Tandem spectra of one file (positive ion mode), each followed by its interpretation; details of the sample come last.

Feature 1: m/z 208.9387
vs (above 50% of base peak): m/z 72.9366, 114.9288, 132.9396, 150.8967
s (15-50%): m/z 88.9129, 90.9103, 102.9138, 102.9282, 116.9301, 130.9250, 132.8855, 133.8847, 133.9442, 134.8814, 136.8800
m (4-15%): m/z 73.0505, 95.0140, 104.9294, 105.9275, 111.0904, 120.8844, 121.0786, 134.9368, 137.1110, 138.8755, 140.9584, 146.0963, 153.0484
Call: Likely inorganic or metal-containing ion. Estimated probability 0.80. RT 6.0 min.

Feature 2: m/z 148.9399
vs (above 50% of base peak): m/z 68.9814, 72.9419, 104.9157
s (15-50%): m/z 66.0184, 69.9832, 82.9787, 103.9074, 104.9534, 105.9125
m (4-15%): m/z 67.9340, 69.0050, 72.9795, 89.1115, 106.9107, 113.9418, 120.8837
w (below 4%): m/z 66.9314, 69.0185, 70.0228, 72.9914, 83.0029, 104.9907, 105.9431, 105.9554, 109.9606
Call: Likely inorganic or metal-containing ion. Estimated probability 0.65. RT 6.0 min.

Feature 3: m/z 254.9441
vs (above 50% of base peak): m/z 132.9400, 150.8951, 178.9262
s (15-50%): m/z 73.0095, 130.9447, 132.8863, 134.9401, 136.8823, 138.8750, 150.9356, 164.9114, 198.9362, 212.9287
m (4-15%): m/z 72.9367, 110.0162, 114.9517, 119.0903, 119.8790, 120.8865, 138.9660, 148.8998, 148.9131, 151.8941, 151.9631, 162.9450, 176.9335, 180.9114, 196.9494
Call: Likely inorganic or metal-containing ion. Estimated probability 0.65. RT 6.0 min.

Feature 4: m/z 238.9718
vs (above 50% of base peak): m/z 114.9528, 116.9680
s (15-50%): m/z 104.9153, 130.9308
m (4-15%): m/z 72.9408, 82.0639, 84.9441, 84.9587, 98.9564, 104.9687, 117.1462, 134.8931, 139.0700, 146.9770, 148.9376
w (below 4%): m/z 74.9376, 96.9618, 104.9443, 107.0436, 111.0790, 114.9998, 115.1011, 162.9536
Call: Likely inorganic or metal-containing ion. Estimated probability 0.80. RT 6.0 min.

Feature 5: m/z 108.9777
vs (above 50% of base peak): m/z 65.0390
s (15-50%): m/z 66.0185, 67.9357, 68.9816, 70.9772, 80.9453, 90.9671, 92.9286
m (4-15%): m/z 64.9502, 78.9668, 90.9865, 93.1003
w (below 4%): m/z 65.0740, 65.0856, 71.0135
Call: Likely inorganic or metal-containing ion. Estimated probability 0.65. RT 6.0 min.

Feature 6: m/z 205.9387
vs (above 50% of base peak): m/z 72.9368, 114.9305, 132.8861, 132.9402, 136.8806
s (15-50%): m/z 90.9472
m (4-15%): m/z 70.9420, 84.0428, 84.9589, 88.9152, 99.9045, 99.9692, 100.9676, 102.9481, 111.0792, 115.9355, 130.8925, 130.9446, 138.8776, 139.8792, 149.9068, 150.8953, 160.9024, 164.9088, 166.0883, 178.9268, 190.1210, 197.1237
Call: Likely inorganic or metal-containing ion. Estimated probability 0.80. RT 6.0 min.

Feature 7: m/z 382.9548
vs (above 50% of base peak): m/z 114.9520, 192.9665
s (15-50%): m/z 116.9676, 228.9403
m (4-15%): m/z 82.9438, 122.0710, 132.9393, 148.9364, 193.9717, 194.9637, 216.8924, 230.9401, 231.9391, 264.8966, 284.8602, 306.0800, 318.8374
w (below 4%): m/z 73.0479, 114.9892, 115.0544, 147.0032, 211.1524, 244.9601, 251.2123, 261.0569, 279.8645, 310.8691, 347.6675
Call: Likely inorganic or metal-containing ion. Estimated probability 0.65. RT 6.0 min.

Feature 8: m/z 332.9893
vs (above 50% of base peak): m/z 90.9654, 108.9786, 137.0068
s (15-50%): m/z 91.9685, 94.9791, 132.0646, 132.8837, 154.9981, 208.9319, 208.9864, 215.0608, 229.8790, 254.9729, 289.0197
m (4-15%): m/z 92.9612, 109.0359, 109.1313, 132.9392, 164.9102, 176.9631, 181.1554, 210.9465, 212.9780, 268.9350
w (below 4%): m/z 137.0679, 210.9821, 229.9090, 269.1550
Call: Likely inorganic or metal-containing ion. Estimated probability 0.65. RT 6.0 min.

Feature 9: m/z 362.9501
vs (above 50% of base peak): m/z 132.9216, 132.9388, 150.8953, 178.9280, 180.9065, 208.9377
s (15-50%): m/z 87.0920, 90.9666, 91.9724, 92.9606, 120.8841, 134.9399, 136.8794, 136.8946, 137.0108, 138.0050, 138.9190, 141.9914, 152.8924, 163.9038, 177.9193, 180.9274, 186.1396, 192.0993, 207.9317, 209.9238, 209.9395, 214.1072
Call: Likely inorganic or metal-containing ion. Estimated probability 0.65. RT 6.0 min.

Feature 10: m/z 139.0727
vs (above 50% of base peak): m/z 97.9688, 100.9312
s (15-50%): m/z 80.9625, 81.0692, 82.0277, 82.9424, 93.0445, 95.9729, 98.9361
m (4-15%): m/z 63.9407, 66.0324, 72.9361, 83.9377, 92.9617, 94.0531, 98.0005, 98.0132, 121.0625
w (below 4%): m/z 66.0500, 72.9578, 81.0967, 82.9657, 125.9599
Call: Small ions: 93.0445 C5H5N2+. No formula scored well. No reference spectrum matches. RT 6.0 min.

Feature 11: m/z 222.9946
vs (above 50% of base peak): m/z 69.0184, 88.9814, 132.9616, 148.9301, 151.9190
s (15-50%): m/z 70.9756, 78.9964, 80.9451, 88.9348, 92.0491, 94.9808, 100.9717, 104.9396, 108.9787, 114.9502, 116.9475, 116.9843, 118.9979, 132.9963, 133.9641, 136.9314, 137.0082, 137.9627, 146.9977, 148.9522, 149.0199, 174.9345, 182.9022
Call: Likely inorganic or metal-containing ion. Estimated probability 0.65. RT 6.1 min.

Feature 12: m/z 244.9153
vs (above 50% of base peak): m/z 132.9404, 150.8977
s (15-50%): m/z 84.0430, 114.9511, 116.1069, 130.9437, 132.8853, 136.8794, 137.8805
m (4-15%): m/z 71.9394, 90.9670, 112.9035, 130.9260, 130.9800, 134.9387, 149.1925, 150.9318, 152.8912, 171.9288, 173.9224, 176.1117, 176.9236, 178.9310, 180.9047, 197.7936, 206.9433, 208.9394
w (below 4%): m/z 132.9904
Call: Likely inorganic or metal-containing ion. Estimated probability 0.65. RT 6.1 min.

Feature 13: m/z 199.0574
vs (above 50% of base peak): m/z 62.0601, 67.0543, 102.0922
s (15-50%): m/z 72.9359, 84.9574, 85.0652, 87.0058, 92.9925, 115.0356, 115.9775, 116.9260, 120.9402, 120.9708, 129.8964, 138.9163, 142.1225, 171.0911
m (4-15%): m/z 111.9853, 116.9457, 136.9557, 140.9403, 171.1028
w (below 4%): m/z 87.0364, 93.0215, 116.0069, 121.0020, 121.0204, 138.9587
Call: Small ions: 85.0652 C5H9O+, 67.0543 C5H7+, 62.0601 C2H8NO+. No formula scored well. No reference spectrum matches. RT 6.1 min.

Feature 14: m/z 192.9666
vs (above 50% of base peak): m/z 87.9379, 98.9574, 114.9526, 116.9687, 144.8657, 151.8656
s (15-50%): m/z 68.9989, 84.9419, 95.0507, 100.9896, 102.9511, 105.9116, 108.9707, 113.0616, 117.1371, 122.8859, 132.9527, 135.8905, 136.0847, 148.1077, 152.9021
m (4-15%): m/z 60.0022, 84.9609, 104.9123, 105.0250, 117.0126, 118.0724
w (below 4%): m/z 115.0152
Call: Likely inorganic or metal-containing ion. Estimated probability 0.65. RT 6.1 min.

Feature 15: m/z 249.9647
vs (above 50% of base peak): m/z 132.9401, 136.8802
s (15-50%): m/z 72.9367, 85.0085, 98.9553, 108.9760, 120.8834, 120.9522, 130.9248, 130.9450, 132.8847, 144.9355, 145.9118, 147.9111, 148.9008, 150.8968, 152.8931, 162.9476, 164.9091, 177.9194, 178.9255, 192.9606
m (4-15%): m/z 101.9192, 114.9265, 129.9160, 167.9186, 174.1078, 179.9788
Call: Likely inorganic or metal-containing ion. Estimated probability 0.65. RT 6.1 min.

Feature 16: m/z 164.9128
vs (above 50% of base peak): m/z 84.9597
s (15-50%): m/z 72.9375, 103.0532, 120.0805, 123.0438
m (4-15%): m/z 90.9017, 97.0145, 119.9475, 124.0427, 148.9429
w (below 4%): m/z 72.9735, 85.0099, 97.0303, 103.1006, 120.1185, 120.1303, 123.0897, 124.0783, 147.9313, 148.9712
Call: No formula scored well. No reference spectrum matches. RT 6.2 min.

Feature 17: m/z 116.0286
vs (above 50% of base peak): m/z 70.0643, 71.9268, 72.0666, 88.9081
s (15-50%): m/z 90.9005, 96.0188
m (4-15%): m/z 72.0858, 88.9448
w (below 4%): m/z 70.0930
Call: No formula scored well. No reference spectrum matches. RT 6.2 min.

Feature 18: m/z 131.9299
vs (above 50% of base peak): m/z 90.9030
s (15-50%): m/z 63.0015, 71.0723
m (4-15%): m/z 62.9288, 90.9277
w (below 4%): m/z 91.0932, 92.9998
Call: Likely inorganic or metal-containing ion. Estimated probability 0.65. RT 6.2 min.

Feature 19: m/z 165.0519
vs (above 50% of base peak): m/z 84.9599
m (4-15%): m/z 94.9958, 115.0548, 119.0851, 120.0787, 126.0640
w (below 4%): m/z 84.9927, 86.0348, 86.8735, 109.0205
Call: No formula scored well. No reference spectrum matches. RT 6.3 min.

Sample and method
Source: Homo sapiens
Mass spectrometer: 6540 Q-TOF LC/MS
Preparation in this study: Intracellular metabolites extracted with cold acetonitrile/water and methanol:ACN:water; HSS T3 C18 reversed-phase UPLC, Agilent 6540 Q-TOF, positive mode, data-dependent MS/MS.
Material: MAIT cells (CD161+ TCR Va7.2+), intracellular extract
Treatment: IL-12/IL-18 plus anti-CD3/CD28
Time: 16 h
Study: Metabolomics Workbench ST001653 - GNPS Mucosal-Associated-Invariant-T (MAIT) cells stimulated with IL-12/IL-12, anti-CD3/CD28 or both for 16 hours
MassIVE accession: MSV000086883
